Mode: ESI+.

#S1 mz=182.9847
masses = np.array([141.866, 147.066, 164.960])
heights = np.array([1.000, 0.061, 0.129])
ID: Reads as inorganic or metal-containing ion. The spectrum may be mixed. Retention time: 6.6 min. CE 35.

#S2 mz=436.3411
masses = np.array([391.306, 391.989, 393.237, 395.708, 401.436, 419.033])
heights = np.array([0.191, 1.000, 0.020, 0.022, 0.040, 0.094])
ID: Tentative composition C26H46NO4+. A better scan would help confirm this. Some main peaks are unassigned, so the spectrum may be mixed. Retention time: 7.4 min. CE 35.

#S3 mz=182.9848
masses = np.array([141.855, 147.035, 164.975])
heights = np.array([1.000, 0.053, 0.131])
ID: Reads as inorganic or metal-containing ion. The spectrum may be mixed. Retention time: 7.2 min. CE 35.

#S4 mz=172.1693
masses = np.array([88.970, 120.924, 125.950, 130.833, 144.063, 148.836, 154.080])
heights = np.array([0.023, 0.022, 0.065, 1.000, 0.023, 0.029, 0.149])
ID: Tentative composition C10H22NO+. A better scan would help confirm this. Some main peaks are unassigned, so the spectrum may be mixed. The spectrum may be mixed. Retention time: 7.0 min. CE 35.

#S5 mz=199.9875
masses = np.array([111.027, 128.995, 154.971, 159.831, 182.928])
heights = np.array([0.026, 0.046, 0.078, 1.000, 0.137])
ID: Reads as inorganic or metal-containing ion. Retention time: 7.2 min. CE 35.

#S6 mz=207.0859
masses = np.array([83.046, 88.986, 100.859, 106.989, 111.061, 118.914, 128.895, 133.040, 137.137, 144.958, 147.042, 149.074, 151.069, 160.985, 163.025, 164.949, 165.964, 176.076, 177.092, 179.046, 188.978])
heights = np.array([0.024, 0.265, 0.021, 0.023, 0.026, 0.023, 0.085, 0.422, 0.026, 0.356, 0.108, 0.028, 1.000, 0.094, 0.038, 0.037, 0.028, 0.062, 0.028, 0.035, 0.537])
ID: The ion is C8H15O6+. A better scan would help confirm this. Some main peaks are unassigned, so the spectrum may be mixed. The spectrum may be mixed. Retention time: 6.9 min. CE 35.

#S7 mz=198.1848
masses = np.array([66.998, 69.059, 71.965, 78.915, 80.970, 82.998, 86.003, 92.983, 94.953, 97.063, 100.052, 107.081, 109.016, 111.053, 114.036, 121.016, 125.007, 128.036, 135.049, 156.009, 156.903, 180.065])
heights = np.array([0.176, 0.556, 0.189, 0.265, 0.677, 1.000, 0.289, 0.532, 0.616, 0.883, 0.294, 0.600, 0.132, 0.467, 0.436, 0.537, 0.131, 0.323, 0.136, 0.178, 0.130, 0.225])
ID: Tentative composition C12H24NO+. Some main peaks are unassigned, so the spectrum may be mixed. Retention time: 6.6 min. CE 35.

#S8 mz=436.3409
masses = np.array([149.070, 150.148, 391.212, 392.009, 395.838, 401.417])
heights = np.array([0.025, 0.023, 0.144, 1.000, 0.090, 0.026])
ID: Tentative composition C26H46NO4+. A better scan would help confirm this. Some main peaks are unassigned, so the spectrum may be mixed. Retention time: 7.4 min. CE 35.

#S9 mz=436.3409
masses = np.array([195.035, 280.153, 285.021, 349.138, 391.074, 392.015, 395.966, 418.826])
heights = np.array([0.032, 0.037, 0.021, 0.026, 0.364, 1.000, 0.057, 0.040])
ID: Tentative composition C26H46NO4+. A better scan would help confirm this. Some main peaks are unassigned, so the spectrum may be mixed. Retention time: 6.8 min. CE 35.

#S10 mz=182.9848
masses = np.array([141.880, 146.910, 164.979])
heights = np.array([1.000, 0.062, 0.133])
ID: Likely iron adduct ion: FeC5H7N2O2+. A better scan would help confirm this. The spectrum may be mixed. Retention time: 7.2 min. CE 35.

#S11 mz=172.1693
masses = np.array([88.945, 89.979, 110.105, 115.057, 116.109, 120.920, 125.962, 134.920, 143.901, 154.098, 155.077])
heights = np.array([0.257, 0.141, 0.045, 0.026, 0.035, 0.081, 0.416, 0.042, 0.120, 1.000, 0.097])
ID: Tentative composition C10H22NO+. A better scan would help confirm this. Some main peaks are unassigned, so the spectrum may be mixed. Retention time: 7.0 min. CE 35.

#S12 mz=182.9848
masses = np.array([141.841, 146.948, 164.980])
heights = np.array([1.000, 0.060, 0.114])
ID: Reads as inorganic or metal-containing ion. The spectrum may be mixed. Retention time: 6.6 min. CE 35.

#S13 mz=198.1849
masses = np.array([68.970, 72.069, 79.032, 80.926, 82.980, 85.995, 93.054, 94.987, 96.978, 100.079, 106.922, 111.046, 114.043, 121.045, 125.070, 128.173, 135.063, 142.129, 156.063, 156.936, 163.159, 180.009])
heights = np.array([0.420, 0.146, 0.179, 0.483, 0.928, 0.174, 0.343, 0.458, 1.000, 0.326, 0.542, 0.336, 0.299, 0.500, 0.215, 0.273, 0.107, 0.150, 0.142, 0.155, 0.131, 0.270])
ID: Tentative composition C12H24NO+. Some main peaks are unassigned, so the spectrum may be mixed. Retention time: 7.1 min. CE 35.

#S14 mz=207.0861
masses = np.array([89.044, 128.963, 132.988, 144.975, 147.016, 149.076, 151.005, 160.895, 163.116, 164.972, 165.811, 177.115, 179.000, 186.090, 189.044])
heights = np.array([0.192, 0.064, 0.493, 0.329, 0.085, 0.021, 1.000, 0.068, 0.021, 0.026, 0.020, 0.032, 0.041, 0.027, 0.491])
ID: The ion is C8H15O6+. A better scan would help confirm this. Some main peaks are unassigned, so the spectrum may be mixed. The spectrum may be mixed. Retention time: 6.6 min. CE 35.

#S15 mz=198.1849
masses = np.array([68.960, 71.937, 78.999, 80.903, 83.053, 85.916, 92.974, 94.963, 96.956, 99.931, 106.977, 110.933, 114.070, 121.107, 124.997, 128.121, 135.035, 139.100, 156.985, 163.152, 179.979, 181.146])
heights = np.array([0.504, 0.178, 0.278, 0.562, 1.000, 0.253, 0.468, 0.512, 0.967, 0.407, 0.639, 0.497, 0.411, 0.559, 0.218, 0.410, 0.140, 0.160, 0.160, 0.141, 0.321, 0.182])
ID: Tentative composition C12H24NO+. Some main peaks are unassigned, so the spectrum may be mixed. Retention time: 7.2 min. CE 35.

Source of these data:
Listed for the study as a whole: Petroselinum crispum, blank sample
Instrument: LTQ-FT (Thermo Fisher Scientific)
Run details: tissue: shoot; organism: Petroselinum crispum; cultivar: Paramount; treatment: greenhouse grown, 34S labeled
Project: LC-MS analysis of parsley
